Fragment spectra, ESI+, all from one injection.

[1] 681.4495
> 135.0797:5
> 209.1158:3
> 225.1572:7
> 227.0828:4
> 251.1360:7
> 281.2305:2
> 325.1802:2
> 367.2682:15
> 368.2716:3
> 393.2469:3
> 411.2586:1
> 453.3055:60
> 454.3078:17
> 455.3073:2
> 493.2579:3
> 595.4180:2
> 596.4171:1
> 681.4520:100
Best ion formula, uncertain: C32H62N6NaO8+. tR 7.2 min.
Assigned peaks: 135.0797: C9H11O+; 225.1572: C10H22N2NaO2+; 681.4520: precursor

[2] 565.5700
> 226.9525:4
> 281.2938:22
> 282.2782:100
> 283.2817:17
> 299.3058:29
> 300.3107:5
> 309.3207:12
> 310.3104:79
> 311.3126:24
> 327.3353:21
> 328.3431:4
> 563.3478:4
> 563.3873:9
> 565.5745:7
[M+H]+ of C36H72N2O2; a weak lead is N-[2-(hexadecanoylamino)ethyl]octadecanamide, CCCCCCCCCCCCCCCCCC(=O)NCCNC(=O)CCCCCCCCCCCCCCC or something close to it. Class: Fatty Acyls. tR 13.1 min.
Candidates for C36H72N2O2 [M+H]+, with the chance of each: N-[2-(hexadecanoylamino)ethyl]octadecanamide, CCCCCCCCCCCCCCCCCC(=O)NCCNC(=O)CCCCCCCCCCCCCCC: 64%; other: 36%
Assigned peaks: 281.2938: C18H37N2+; 282.2782: C18H36NO+; 299.3058: C18H39N2O+; 310.3104: C20H40NO+; 327.3353: C20H43N2O+

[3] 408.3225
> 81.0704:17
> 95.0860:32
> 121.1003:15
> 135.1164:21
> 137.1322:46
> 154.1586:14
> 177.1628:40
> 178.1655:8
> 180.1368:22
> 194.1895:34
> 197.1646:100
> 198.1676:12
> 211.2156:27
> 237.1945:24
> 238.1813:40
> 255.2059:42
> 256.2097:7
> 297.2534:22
Best ion formula, uncertain: C23H42N3O3+. tR 8.1 min.
Assigned peaks: 81.0704: C6H9+; 95.0860: C7H11+; 121.1003: C9H13+; 135.1164: C10H15+; 137.1322: C10H17+; 154.1586: C10H20N+; 177.1628: C13H21+; 180.1368: C11H18NO+; 194.1895: C13H24N+; 197.1646: C11H21N2O+; 211.2156: C13H27N2+; 237.1945: C14H25N2O+; 238.1813: C14H24NO2+; 255.2059: C14H27N2O2+; 297.2534: C17H33N2O2+

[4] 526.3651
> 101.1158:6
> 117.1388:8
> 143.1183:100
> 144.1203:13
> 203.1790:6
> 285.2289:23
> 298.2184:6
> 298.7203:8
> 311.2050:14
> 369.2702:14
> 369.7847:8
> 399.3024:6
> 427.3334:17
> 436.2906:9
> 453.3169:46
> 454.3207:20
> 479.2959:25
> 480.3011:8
By mass alone: 143.1183 C7H15N2O+, 117.1388 C6H17N2+. tR 7.1 min.

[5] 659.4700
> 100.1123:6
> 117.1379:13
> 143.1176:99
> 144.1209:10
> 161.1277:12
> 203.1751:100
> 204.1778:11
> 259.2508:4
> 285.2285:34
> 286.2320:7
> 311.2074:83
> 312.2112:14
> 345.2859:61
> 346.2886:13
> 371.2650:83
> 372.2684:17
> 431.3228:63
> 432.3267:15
C32H63N6O8+; most likely C32H62N6O8 as [M+H]+. No structure assigned. Class: Organic carbonic acids and derivatives. tR 7.2 min.
Candidates for C32H62N6O8 [M+H]+, with the chance of each: CC(C)OC(=O)NCCCCCCNC(=O)N(CCCCCCNC(=O)OC(C)C)C(=O)NCCCCCCNC(=O)OC(C)C (in silico): 21%; other: 79%
Assigned peaks: 100.1123: C6H14N+; 117.1379: C6H17N2+; 143.1176: C7H15N2O+; 161.1277: C7H17N2O2+; 203.1751: C10H23N2O2+; 285.2285: C14H29N4O2+; 345.2859: C17H37N4O3+; 371.2650: C18H35N4O4+; 431.3228: C21H43N4O5+

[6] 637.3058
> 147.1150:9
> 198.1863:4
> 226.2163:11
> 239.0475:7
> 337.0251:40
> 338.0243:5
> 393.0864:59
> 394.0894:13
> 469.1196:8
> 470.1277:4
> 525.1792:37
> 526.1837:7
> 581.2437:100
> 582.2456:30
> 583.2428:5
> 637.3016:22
Best ion formula, uncertain: C33H51O8P2+. tR 8.8 min.
Candidates for C33H50O8P2 [M+H]+, with the chance of each: CC(C)(C)c1ccc(OP2(=O)OCC3(CO2)COP(=O)(Oc2ccc(C(C)(C)C)cc2C(C)(C)C)OC3)c(C(C)(C)C)c1: 47%; other: 53%
Assigned peaks: 393.0864: C15H23O8P2+; 469.1196: C21H27O8P2+; 525.1792: C25H35O8P2+; 581.2437: C29H43O8P2+ (C4H8 lost); 637.3016: precursor

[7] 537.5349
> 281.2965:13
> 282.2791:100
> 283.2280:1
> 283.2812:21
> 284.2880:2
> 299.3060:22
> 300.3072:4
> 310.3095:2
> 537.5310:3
[M+H]+ of C34H68N2O2; a weak lead is N-[2-(hexadecanoylamino)ethyl]hexadecanamide, CCCCCCCCCCCCCCCC(=O)NCCNC(=O)CCCCCCCCCCCCCCC or something close to it. Class: Fatty Acyls. tR 11.9 min.
Candidates for C34H68N2O2 [M+H]+, with the chance of each: N-[2-(hexadecanoylamino)ethyl]hexadecanamide, CCCCCCCCCCCCCCCC(=O)NCCNC(=O)CCCCCCCCCCCCCCC: 68%; other: 32%
Assigned peaks: 282.2791: C18H36NO+; 299.3060: C18H39N2O+; 537.5310: precursor

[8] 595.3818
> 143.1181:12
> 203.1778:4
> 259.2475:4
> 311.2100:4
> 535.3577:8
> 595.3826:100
The ion is C31H56NaO9+. Another ion of the same compound would help confirm this. tR 7.8 min.

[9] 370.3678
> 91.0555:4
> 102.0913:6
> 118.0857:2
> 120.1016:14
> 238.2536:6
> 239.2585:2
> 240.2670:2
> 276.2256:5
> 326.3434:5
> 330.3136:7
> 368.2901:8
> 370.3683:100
By mass alone: 120.1016 C5H14NO2+, 118.0857 C5H12NO2+. tR 7.4 min.

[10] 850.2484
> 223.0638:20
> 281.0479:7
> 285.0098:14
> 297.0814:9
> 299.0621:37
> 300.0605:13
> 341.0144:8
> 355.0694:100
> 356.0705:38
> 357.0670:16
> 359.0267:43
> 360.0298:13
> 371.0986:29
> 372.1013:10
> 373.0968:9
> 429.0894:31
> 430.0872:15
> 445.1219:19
Reads as siloxane background ion. tR 11.0 min.

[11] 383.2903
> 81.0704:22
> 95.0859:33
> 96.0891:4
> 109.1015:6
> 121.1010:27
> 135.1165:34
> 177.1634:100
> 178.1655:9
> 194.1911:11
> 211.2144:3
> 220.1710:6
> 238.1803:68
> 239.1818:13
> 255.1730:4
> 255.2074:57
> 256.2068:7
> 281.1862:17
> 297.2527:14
Tentatively CC(C)OC(=O)NC1CCC(CC2CCC(NC(=O)OC(C)C)CC2)CC1 (C21H38N2O4, [M+H]+). tR 7.3 min.
Candidates for C21H38N2O4 [M+H]+, with the chance of each: CC(C)OC(=O)NC1CCC(CC2CCC(NC(=O)OC(C)C)CC2)CC1: 57%; CCCOC(=O)NC1CCC(CC2CCC(NC(=O)OCCC)CC2)CC1: 6%; other: 37%
Assigned peaks: 81.0704: C6H9+; 95.0859: C7H11+; 109.1015: C8H13+; 121.1010: C9H13+; 135.1165: C10H15+; 177.1634: C13H21+; 194.1911: C13H24N+; 238.1803: C14H24NO2+; 255.1730: C18H23O+; 255.2074: C14H27N2O2+; 256.2068: C18H26N+; 281.1862: C15H25N2O3+; 297.2527: C17H33N2O2+ (C4H6O2 lost)

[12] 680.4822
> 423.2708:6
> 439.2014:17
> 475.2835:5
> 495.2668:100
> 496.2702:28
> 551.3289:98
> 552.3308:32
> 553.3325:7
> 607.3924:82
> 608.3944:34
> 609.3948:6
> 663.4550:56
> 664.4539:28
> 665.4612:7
Likely Tris(2,4-di-tert-butylphenyl)phosphate, CC(C)(C)c1ccc(OP(=O)(Oc2ccc(C(C)(C)C)cc2C(C)(C)C)Oc2ccc(C(C)(C)C)cc2C(C)(C)C)c(C(C)(C)C)c1 (C42H63O4P, [M+NH4]+). Class: Organic phosphoric acids and derivatives. tR 11.8 min.
Candidates for C42H63O4P [M+NH4]+, with the chance of each: Tris(2,4-di-tert-butylphenyl)phosphate, CC(C)(C)c1ccc(OP(=O)(Oc2ccc(C(C)(C)C)cc2C(C)(C)C)Oc2ccc(C(C)(C)C)cc2C(C)(C)C)c(C(C)(C)C)c1: 80%; other: 20%
Assigned peaks: 439.2014: C26H32O4P+; 495.2668: C30H40O4P+; 551.3289: C34H48O4P+; 607.3924: C38H56O4P+ (C4H11N lost); 663.4550: C42H64O4P+ (NH3 lost)

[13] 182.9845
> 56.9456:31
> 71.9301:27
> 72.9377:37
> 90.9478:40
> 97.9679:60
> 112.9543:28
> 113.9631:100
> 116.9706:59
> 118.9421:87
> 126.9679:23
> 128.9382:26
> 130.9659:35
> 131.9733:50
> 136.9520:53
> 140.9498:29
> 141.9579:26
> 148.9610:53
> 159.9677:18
Reads as inorganic or metal-containing ion. tR 13.4 min.

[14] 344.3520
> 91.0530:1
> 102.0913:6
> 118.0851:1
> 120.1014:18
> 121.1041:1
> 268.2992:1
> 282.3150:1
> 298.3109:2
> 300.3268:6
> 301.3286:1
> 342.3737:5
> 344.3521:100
[M]+ of C21H46NO2; a weak lead is hexadecyl-bis(2-hydroxyethyl)-methylazanium, CCCCCCCCCCCCCCCC[N+](C)(CCO)CCO or something close to it. tR 7.1 min.
Candidates for C21H46NO2 [M]+, with the chance of each: hexadecyl-bis(2-hydroxyethyl)-methylazanium, CCCCCCCCCCCCCCCC[N+](C)(CCO)CCO: 65%; other: 35%
Assigned peaks: 102.0913: C5H12NO+; 118.0851: C5H12NO2+; 120.1014: C5H14NO2+; 268.2992: C18H38N+ (C3H8O2 lost); 298.3109: C19H40NO+ (C2H6O lost); 300.3268: C19H42NO+ (C2H4O lost); 344.3521: precursor

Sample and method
Source given for the study: food metagenome
Acquired on: maXis
Food category: food_source_plant
Method: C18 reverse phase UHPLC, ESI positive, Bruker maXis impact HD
Setting: solid material, frozen
Extract: ethanol-water (19:1)
Material: Wheat_raw
Study: GFOP - Food - Beverage - Data set 1
